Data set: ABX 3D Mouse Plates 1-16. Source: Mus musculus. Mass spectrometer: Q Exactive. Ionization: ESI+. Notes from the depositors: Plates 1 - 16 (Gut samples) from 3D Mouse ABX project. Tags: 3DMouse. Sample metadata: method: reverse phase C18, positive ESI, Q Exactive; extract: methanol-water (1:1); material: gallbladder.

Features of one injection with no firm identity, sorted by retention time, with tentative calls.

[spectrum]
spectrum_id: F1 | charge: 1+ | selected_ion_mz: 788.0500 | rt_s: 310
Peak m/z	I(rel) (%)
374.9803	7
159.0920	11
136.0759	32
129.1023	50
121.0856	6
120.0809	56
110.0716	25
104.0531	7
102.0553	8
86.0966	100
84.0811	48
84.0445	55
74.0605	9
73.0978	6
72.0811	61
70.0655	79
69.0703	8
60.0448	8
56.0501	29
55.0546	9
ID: Low-mass fragments fit 159.0920 C10H11N2+, 136.0759 C8H10NO+, 129.1023 C6H13N2O+, 120.0809 C8H10N+, 110.0716 C5H8N3+, 102.0553 C4H8NO2+, 86.0966 C5H12N+, 84.0811 C5H10N+, 84.0445 C4H6NO+, 74.0605 C3H8NO+, 72.0811 C4H10N+, 70.0655 C4H8N+, 69.0703 C5H9+, 60.0448 C2H6NO+, 56.0501 C3H6N+, 55.0546 C4H7+. No formula scored well. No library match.

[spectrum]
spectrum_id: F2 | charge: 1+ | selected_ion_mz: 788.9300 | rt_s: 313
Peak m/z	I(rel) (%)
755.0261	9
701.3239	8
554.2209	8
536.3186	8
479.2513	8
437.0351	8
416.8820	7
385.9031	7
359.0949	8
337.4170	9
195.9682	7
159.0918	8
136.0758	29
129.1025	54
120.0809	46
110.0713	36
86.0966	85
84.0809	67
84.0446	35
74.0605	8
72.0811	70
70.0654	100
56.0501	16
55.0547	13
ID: Low-mass fragments fit 159.0918 C10H11N2+, 136.0758 C8H10NO+, 129.1025 C6H13N2O+, 120.0809 C8H10N+, 110.0713 C5H8N3+, 86.0966 C5H12N+, 84.0809 C5H10N+, 84.0446 C4H6NO+, 74.0605 C3H8NO+, 72.0811 C4H10N+, 70.0654 C4H8N+, 56.0501 C3H6N+, 55.0547 C4H7+. No formula scored well. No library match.

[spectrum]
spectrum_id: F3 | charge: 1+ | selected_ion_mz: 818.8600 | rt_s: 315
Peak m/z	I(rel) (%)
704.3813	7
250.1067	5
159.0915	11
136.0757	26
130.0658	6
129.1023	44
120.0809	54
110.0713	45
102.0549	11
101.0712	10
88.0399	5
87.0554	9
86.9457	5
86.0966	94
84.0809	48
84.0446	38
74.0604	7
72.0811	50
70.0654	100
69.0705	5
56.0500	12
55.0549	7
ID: Low-mass fragments fit 159.0915 C10H11N2+, 136.0757 C8H10NO+, 130.0658 C9H8N+, 129.1023 C6H13N2O+, 120.0809 C8H10N+, 110.0713 C5H8N3+, 102.0549 C4H8NO2+, 101.0712 C4H9N2O+, 88.0399 C3H6NO2+, 87.0554 C3H7N2O+, 86.0966 C5H12N+, 84.0809 C5H10N+, 84.0446 C4H6NO+, 74.0604 C3H8NO+, 72.0811 C4H10N+, 70.0654 C4H8N+, 56.0500 C3H6N+, 55.0549 C4H7+. No formula scored well. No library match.

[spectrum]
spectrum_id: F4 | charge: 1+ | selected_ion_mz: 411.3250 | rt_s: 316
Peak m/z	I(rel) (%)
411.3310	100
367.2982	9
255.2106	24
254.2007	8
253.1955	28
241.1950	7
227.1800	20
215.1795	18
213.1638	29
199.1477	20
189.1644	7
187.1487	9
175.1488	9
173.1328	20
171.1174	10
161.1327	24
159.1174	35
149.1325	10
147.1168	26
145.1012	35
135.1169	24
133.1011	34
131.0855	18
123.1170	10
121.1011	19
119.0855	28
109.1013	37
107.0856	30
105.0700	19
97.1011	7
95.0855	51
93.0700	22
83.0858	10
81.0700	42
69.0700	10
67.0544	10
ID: Tentative formulas, best first: C28H43O2+ 0.88. Under C28H43O2+: main product ions: 255.2106 C19H27+, 253.1955 C19H25+, 241.1950 C18H25+, 227.1800 C17H23+, 215.1795 C16H23+, 213.1638 C16H21+, 199.1477 C15H19+, 189.1644 C14H21+, 187.1487 C14H19+, 175.1488 C13H19+, 173.1328 C13H17+, 171.1174 C13H15+, 161.1327 C12H17+, 159.1174 C12H15+, 149.1325 C11H17+, 147.1168 C11H15+, 145.1012 C11H13+, 135.1169 C10H15+, 133.1011 C10H13+, 131.0855 C10H11+, 123.1170 C9H15+, 121.1011 C9H13+, 119.0855 C9H11+, 109.1013 C8H13+, 107.0856 C8H11+, 105.0700 C8H9+, 97.1011 C7H13+, 95.0855 C7H11+, 93.0700 C7H9+, 83.0858 C6H11+, 81.0700 C6H9+, 69.0700 C5H9+, 67.0544 C5H7+. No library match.

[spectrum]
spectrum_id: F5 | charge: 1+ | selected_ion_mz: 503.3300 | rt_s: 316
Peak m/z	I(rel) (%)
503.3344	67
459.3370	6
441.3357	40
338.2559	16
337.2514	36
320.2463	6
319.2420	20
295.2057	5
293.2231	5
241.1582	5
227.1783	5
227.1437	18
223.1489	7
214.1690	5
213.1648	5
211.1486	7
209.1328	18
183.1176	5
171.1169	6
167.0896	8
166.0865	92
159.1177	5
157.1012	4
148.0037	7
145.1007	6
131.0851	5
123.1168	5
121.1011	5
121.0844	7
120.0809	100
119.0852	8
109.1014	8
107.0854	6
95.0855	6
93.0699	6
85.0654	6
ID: Tentative formulas, best first: C29H47N2O3S+ 0.71. Under C29H47N2O3S+: fragment formulas: 441.3357 C29H45O3+, 337.2514 C16H37N2O3S+, 293.2231 C17H29N2O2+, 241.1582 C17H21O+, 227.1437 C16H19O+, 223.1489 C17H19+, 213.1648 C16H21+, 211.1486 C16H19+, 183.1176 C14H15+, 171.1169 C13H15+, 166.0865 C9H12NO2+, 159.1177 C12H15+, 157.1012 C12H13+, 145.1007 C11H13+, 131.0851 C10H11+, 123.1168 C9H15+, 121.1011 C9H13+, 120.0809 C8H10N+, 119.0852 C9H11+, 109.1014 C8H13+, 107.0854 C8H11+, 95.0855 C7H11+, 93.0699 C7H9+, 85.0654 C5H9O+. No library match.

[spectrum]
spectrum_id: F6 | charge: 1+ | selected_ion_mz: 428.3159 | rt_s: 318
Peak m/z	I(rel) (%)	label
428.3183	100	C27H42NO3+ (precursor)
339.2692	43	C24H35O+ (loss of C3H7NO2)
321.2578	37	C24H33+
255.2117	15	C19H27+
241.1950	15	C18H25+
229.1960	9	C17H25+
229.1589	19	C16H21O+
227.1796	20	C17H23+
225.1645	14	C17H21+
215.1786	26	C16H23+
213.1640	15	C16H21+
211.1482	22	C16H19+
201.1638	18	C15H21+
199.1480	18	C15H19+
185.1324	15	C14H17+
175.1487	7	C13H19+
173.1326	8	C13H17+
172.0968	20	C8H14NO3+
171.1172	8	C13H15+
161.1327	27	C12H17+
159.1169	20	C12H15+
149.1328	17	C11H17+
147.1170	24	C11H15+
145.1012	25	C11H13+
135.1166	26	C10H15+
133.1010	29	C10H13+
123.1168	8	C9H15+
121.1007	24	C9H13+
119.0858	15	C9H11+
109.1012	21	C8H13+
107.0856	22	C8H11+
105.0700	24	C8H9+
95.0855	30	C7H11+
93.0701	17	C7H9+
90.0551	93	C3H8NO2+
81.0701	32	C6H9+
ID: [M+H-2H2O]+ of C27H45NO5; probably Alanine conjugated chenodeoxycholic acid, CC(NC(=O)CCC(C)C1CCC2C3C(O)CC4CC(O)CCC4(C)C3CCC12C)C(=O)O or a near isomer. Likely class: Steroids and steroid derivatives.
Possible structures for C27H45NO5 [M+H-2H2O]+ (probability): Ala-DCA, CC(NC(=O)CCC(C)C1CCC2C3CCC4CC(O)CCC4(C)C3CC(O)C12C)C(=O)O, p=0.14; Ala-HDCA, CC(NC(=O)CCC(C)C1CCC2C3CC(O)C4CC(O)CCC4(C)C3CCC12C)C(=O)O (in silico), p=0.09; Alanine conjugated chenodeoxycholic acid, CC(NC(=O)CCC(C)C1CCC2C3C(O)CC4CC(O)CCC4(C)C3CCC12C)C(=O)O, p=0.08; something else, p=0.69

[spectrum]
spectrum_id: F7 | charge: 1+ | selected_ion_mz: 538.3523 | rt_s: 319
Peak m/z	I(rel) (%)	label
502.3315	24	C33H44NO3+ (loss of 2 H2O)
436.5330	6
342.0406	5
337.2542	48
319.2412	36	C24H31+
295.2091	5
248.1283	8	C14H18NO3+
242.1459	5
227.1799	9	C17H23+
227.1438	11	C16H19O+
215.8298	6
213.1645	7	C16H21+
209.1320	24	C16H17+
199.1489	6	C15H19+
184.0734	6
179.2230	7
166.0863	100	C9H12NO2+
163.1107	5
148.0039	24
120.0811	76	C8H10N+
107.0860	7	C8H11+
81.0701	7	C6H9+
ID: Composition C33H48NO5+; not identified further. Likely class: Steroids and steroid derivatives.
Possible structures (probability): Phe-CA, CC(CCC(=O)NC(Cc1ccccc1)C(=O)O)C1CCC2C3C(O)CC4CC(O)CCC4(C)C3CC(O)C12C as [M+H-H2O]+, p=0.30; 7-oxophenylalaninolithocholic acid, CC(CCC(=O)NC(Cc1ccccc1)C(=O)O)C1CCC2C3C(=O)CC4CC(O)CCC4(C)C3CCC12C as [M+H]+, p=0.07; CC(CCC(=O)NC(Cc1ccccc1)C(=O)O)C1CCC2=C3CCC4CC(O)CCC4(C)C3CC(O)C21C as [M+H]+ (in silico), p=0.04; something else, p=0.59

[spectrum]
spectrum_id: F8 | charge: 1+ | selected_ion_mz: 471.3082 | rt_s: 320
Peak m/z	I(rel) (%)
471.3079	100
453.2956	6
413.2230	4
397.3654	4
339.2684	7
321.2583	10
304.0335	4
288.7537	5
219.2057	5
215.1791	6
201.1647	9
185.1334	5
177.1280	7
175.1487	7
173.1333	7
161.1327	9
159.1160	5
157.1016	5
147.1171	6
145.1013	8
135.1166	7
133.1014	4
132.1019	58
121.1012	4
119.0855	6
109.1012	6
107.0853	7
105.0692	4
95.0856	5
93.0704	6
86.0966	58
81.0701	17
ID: Low-mass fragments fit 173.1333 C13H17+, 161.1327 C12H17+, 157.1016 C12H13+, 147.1171 C11H15+, 145.1013 C11H13+, 135.1166 C10H15+, 133.1014 C10H13+, 132.1019 C6H14NO2+, 121.1012 C9H13+, 119.0855 C9H11+, 109.1012 C8H13+, 107.0853 C8H11+, 95.0856 C7H11+, 93.0704 C7H9+, 86.0966 C5H12N+, 81.0701 C6H9+. Tentative formulas, best first: C24H43N2O7+ 0.09. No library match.

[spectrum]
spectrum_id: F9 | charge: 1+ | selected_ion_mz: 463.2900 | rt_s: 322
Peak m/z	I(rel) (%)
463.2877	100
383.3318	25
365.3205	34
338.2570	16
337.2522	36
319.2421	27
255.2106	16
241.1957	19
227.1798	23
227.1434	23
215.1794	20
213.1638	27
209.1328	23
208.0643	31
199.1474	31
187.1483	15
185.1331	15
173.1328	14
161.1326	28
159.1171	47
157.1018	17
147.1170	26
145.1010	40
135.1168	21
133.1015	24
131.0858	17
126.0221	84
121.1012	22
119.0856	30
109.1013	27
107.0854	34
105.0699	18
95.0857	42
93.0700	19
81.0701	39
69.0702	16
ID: Low-mass fragments fit 173.1328 C13H17+, 161.1326 C12H17+, 159.1171 C12H15+, 157.1018 C12H13+, 147.1170 C11H15+, 145.1010 C11H13+, 135.1168 C10H15+, 133.1015 C10H13+, 131.0858 C10H11+, 121.1012 C9H13+, 119.0856 C9H11+, 109.1013 C8H13+, 107.0854 C8H11+, 105.0699 C8H9+, 95.0857 C7H11+, 93.0700 C7H9+, 81.0701 C6H9+, 69.0702 C5H9+. No formula scored well. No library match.

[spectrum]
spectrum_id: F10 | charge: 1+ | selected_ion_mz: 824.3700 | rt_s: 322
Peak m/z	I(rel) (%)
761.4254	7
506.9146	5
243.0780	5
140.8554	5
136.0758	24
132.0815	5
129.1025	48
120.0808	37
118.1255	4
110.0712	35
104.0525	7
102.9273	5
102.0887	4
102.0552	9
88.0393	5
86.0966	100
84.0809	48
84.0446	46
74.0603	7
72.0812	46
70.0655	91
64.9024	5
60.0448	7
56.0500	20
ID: Low-mass fragments fit 136.0758 C8H10NO+, 129.1025 C6H13N2O+, 120.0808 C8H10N+, 110.0712 C5H8N3+, 102.0552 C4H8NO2+, 86.0966 C5H12N+, 84.0809 C5H10N+, 84.0446 C4H6NO+, 74.0603 C3H8NO+, 72.0812 C4H10N+, 70.0655 C4H8N+, 60.0448 C2H6NO+, 56.0500 C3H6N+. No formula scored well. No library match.

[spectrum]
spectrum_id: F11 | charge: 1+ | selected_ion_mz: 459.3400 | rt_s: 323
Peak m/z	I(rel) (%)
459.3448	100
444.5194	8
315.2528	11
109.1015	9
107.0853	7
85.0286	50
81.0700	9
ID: Low-mass fragments fit 109.1015 C8H13+, 107.0853 C8H11+, 85.0286 C4H5O2+, 81.0700 C6H9+. No formula scored well. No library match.

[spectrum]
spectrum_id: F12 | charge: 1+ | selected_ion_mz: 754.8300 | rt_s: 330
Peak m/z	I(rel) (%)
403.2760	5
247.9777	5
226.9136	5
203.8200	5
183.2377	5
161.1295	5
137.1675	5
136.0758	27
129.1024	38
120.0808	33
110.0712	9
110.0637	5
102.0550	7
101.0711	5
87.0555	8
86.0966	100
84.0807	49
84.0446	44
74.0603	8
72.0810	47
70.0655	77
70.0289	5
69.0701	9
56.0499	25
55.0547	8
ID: Low-mass fragments fit 136.0758 C8H10NO+, 129.1024 C6H13N2O+, 120.0808 C8H10N+, 110.0712 C5H8N3+, 102.0550 C4H8NO2+, 87.0555 C3H7N2O+, 86.0966 C5H12N+, 84.0807 C5H10N+, 84.0446 C4H6NO+, 74.0603 C3H8NO+, 72.0810 C4H10N+, 70.0655 C4H8N+, 70.0289 C3H4NO+, 69.0701 C5H9+, 56.0499 C3H6N+, 55.0547 C4H7+. No formula scored well. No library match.

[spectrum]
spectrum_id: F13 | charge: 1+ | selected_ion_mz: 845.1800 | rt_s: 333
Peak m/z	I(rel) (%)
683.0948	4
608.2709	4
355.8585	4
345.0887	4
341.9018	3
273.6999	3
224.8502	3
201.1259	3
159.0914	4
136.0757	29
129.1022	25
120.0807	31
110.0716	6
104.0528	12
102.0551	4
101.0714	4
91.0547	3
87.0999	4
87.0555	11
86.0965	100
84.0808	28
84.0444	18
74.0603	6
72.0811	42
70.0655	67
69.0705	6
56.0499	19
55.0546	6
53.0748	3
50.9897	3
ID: Low-mass fragments fit 136.0757 C8H10NO+, 129.1022 C6H13N2O+, 120.0807 C8H10N+, 110.0716 C5H8N3+, 87.0555 C3H7N2O+, 86.0965 C5H12N+, 84.0808 C5H10N+, 84.0444 C4H6NO+, 74.0603 C3H8NO+, 72.0811 C4H10N+, 70.0655 C4H8N+, 69.0705 C5H9+, 56.0499 C3H6N+, 55.0546 C4H7+. No formula scored well. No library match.

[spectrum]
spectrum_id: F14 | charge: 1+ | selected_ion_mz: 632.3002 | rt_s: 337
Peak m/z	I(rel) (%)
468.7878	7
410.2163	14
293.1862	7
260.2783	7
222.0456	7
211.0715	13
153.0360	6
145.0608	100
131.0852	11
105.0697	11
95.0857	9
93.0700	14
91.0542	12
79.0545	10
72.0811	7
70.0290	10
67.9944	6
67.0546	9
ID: Low-mass fragments fit 145.0608 C5H9N2O3+, 131.0852 C10H11+, 105.0697 C8H9+, 95.0857 C7H11+, 93.0700 C7H9+, 91.0542 C7H7+, 79.0545 C6H7+, 72.0811 C4H10N+, 70.0290 C3H4NO+, 67.0546 C5H7+. No formula scored well. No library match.

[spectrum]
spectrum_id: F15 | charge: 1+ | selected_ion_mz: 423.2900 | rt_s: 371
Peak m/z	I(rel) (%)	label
423.2885	6	C28H39O3+ (precursor)
382.3004	2
191.1071	2
151.0755	9	C9H11O2+
119.0854	2
97.1010	3
95.0854	7	C7H11+
85.0285	100	C4H5O2+
83.0857	4
81.0701	4
69.0703	10	C5H9+
60.0812	14
55.0547	2
ID: Composition C28H39O3+; not identified further. A better scan would help confirm this.
